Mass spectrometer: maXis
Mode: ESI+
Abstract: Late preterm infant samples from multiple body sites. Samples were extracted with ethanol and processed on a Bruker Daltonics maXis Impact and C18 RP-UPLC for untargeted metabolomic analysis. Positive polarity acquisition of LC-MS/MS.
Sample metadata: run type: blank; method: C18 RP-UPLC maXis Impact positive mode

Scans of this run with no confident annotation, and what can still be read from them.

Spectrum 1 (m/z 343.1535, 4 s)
164.0778 128
163.0759 872 C10H11O2+
106.0346 51
105.0340 999 C7H5O+
What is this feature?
Tentatively Di(propylene glycol) dibenzoate, CC(COCC(C)OC(=O)c1ccccc1)OC(=O)c1ccccc1 (C20H22O5, [M+H]+).
Possible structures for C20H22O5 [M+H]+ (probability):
Di(propylene glycol) dibenzoate, CC(COCC(C)OC(=O)c1ccccc1)OC(=O)c1ccccc1: 0.61
2-(2-benzoyloxypropoxy)propyl benzoate, CC(COC(=O)c1ccccc1)OCC(C)OC(=O)c1ccccc1: 0.11
3-(3-benzoyloxypropoxy)propyl benzoate, O=C(OCCCOCCCOC(=O)c1ccccc1)c1ccccc1: 0.10
2-(1-benzoyloxypropan-2-yloxy)propyl benzoate, CC(COC(=O)c1ccccc1)OC(C)COC(=O)c1ccccc1: 0.09
something else: 0.09

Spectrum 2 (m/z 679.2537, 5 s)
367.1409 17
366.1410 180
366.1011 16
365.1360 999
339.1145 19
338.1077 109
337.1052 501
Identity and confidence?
Tentative formulas, best first: C40H39O10+ (score 0.14, explains 100%). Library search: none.

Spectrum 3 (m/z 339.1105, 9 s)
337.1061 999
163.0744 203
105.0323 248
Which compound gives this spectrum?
[M+Na]+ of C18H18O5, probably Diethylene glycol dibenzoate, O=C(OCCOCCOC(=O)c1ccccc1)c1ccccc1. The selected precursor is its M+2 isotope peak.

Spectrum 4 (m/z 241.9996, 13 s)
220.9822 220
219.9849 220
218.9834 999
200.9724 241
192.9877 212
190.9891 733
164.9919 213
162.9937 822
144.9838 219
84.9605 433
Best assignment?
Likely inorganic or metal-containing ion.

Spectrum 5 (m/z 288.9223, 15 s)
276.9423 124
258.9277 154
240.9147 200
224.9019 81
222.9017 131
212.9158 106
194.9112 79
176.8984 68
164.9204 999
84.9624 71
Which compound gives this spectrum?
Likely inorganic or metal-containing ion.

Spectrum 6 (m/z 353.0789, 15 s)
302.8674 101
262.9126 55
256.8921 47
244.9007 122
226.8899 95
198.8906 44
166.9157 43
164.9202 999 CH3NaO2PS2+
80.9487 46
Which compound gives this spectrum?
Tentative composition C15H23NaO2PS2+.

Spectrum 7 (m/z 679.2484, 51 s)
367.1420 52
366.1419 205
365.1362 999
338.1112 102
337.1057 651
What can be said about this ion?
Tentative formulas, best first: C29H43O18+ (score 0.18, explains 100%). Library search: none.

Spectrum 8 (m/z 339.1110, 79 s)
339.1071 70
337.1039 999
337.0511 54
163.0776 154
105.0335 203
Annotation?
Tentatively Diethylene glycol dibenzoate, O=C(OCCOCCOC(=O)c1ccccc1)c1ccccc1 (C18H18O5, [M+Na]+). The selected precursor is its M+2 isotope peak.

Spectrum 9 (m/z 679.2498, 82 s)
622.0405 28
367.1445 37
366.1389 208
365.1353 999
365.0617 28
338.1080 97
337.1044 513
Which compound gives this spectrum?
Tentative formulas, best first: C29H43O18+ (score 0.10, explains 94%). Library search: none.

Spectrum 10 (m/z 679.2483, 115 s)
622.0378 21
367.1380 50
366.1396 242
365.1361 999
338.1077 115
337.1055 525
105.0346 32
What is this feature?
Tentative formulas, best first: C29H43O18+ (score 0.20, explains 95%). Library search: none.

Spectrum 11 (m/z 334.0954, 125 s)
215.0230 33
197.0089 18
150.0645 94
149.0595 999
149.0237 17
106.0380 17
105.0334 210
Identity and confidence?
Tentative formulas, best first: C15H17N3O4P+ (score 0.11, explains 100%). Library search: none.

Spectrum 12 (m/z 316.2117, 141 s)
316.2093 45 C16H30NO5+ precursor
150.0630 113
149.0597 999 C9H9O2+
128.1072 25
123.1175 72 C9H15+
115.0394 32
106.0375 27
105.0341 356 C7H5O+
102.0918 227 C5H12NO+
84.0817 13
Annotation?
Ion C16H30NO5+, likely [M+H]+ of C16H29NO5; structure open. This scan alone may not settle the call.
Possible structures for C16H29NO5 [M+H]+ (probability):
COC(=O)CCC(=O)OCCN1C(C)(C)CC(O)CC1(C)C: 0.09
CC1(C)CC(OC(=O)CCCC(=O)O)CC(C)(C)N1CCO (in silico): 0.03
something else: 0.88

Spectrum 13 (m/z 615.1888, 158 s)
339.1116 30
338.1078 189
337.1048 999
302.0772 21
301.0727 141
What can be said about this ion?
Tentative composition C26H40NaO11S2+. This ion alone may not settle the call.

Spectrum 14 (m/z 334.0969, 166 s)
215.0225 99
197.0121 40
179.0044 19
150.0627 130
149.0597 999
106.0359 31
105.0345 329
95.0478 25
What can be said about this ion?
No formula scored well. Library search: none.

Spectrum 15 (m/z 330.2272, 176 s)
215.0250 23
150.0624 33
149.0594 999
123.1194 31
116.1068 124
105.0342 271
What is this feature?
Tentative composition C16H30N3O4+. The selected precursor is its M+2 isotope peak.
